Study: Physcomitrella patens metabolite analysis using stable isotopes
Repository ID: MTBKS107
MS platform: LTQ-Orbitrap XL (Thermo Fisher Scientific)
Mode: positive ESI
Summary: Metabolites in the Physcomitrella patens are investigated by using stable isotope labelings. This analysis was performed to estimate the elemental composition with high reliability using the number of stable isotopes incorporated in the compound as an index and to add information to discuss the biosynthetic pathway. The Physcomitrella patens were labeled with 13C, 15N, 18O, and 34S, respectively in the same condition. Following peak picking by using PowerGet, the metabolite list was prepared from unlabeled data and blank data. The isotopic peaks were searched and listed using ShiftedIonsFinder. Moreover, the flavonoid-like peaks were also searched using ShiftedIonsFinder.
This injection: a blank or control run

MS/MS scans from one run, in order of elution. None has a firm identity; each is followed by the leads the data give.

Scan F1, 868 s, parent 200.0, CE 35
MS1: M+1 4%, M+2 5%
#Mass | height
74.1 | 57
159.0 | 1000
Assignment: Likely inorganic or metal-containing ion. A better scan would help confirm this.

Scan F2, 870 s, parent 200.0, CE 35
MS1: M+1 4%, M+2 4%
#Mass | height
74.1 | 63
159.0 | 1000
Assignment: Likely inorganic or metal-containing ion. A better scan would help confirm this.

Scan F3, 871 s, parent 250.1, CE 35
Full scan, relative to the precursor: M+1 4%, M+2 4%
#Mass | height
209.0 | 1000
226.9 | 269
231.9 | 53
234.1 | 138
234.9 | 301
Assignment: Likely inorganic or metal-containing ion. A better scan would help confirm this.

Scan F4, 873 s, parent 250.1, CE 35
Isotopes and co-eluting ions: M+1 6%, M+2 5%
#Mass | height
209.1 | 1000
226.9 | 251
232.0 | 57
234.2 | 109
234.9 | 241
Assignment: Likely inorganic or metal-containing ion. A better scan would help confirm this.

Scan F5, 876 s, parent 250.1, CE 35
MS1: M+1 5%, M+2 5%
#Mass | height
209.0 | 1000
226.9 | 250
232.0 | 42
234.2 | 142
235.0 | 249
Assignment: Likely inorganic or metal-containing ion. A better scan would help confirm this.

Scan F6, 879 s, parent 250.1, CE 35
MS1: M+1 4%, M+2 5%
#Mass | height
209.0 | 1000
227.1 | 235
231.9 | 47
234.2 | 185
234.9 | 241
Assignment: Likely inorganic or metal-containing ion. A better scan would help confirm this.

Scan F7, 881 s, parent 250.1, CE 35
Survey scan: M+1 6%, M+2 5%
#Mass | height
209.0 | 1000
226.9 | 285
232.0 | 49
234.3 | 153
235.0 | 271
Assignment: Likely inorganic or metal-containing ion. A better scan would help confirm this.

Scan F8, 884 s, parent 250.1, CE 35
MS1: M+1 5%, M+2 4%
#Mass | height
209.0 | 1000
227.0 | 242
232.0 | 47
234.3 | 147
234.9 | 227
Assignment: Likely inorganic or metal-containing ion. A better scan would help confirm this.

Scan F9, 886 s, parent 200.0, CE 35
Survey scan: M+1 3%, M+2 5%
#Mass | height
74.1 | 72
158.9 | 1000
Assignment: Likely inorganic or metal-containing ion. A better scan would help confirm this.

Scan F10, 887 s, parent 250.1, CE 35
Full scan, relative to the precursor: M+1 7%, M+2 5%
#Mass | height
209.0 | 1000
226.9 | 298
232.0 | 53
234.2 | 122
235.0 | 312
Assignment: Likely inorganic or metal-containing ion. A better scan would help confirm this.

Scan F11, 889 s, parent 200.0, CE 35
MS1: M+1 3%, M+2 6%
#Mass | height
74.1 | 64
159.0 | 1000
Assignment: Likely inorganic or metal-containing ion. A better scan would help confirm this.

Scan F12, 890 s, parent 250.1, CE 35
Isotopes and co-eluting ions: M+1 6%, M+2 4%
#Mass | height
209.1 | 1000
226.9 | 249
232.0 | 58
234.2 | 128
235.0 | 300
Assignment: Likely inorganic or metal-containing ion. A better scan would help confirm this.

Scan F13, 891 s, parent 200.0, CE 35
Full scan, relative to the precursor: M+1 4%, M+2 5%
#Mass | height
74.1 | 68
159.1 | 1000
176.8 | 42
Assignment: Likely inorganic or metal-containing ion. A better scan would help confirm this.

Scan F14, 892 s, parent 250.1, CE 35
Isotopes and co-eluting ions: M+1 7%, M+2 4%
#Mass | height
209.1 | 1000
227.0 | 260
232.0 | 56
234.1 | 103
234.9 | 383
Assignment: Likely inorganic or metal-containing ion. A better scan would help confirm this.

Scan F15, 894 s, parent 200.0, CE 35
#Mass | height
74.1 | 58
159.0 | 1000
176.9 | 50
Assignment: Likely inorganic or metal-containing ion. A better scan would help confirm this. The spectrum may be mixed.

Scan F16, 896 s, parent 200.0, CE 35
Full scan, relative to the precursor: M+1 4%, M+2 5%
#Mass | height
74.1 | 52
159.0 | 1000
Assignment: Likely inorganic or metal-containing ion. A better scan would help confirm this.

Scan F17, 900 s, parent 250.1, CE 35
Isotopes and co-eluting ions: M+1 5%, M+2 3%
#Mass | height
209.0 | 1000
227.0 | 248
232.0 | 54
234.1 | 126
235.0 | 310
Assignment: Likely inorganic or metal-containing ion. A better scan would help confirm this.

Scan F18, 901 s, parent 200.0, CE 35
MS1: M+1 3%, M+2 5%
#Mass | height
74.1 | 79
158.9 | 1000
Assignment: Likely inorganic or metal-containing ion. A better scan would help confirm this.

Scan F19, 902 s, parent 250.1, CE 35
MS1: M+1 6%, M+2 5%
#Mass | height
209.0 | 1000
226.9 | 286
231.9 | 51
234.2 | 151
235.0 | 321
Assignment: Likely inorganic or metal-containing ion. A better scan would help confirm this.

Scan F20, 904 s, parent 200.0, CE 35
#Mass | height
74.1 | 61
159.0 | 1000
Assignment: Likely inorganic or metal-containing ion. A better scan would help confirm this. The spectrum may be mixed.

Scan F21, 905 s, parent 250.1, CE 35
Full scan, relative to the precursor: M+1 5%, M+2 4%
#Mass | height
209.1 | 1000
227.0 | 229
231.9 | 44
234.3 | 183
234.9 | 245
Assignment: Likely inorganic or metal-containing ion. A better scan would help confirm this.

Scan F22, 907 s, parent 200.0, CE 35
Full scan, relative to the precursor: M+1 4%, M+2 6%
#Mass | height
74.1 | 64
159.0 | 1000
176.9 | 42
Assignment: Likely inorganic or metal-containing ion. A better scan would help confirm this.

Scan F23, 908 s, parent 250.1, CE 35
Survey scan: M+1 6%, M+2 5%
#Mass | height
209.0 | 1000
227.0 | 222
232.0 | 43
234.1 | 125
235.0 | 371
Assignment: Likely inorganic or metal-containing ion. A better scan would help confirm this.

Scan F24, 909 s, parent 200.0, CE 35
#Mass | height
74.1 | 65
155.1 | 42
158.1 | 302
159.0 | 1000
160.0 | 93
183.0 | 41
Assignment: Likely inorganic or metal-containing ion. A better scan would help confirm this. The spectrum may be mixed.

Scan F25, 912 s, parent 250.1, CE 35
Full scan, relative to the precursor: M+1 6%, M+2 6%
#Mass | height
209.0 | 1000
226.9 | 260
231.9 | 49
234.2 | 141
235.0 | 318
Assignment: Likely inorganic or metal-containing ion. A better scan would help confirm this.

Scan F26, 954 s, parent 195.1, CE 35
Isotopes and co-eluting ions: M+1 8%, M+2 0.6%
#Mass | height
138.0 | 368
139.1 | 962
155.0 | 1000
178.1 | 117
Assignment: Best ion formula, uncertain: C8H11N4O2+. This spectrum alone may not be enough to confirm it.

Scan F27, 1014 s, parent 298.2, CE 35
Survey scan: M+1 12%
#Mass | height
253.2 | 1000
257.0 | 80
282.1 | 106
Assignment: Best ion formula, uncertain: C12H28NO7+. This spectrum alone may not be enough to confirm it.

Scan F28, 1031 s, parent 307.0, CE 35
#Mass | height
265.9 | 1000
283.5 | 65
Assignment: Likely inorganic or metal-containing ion. A better scan would help confirm this.

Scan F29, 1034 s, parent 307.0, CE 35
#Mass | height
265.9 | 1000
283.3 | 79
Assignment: Likely inorganic or metal-containing ion. A better scan would help confirm this.

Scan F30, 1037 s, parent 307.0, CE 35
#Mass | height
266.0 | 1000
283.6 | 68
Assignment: Likely inorganic or metal-containing ion. A better scan would help confirm this.
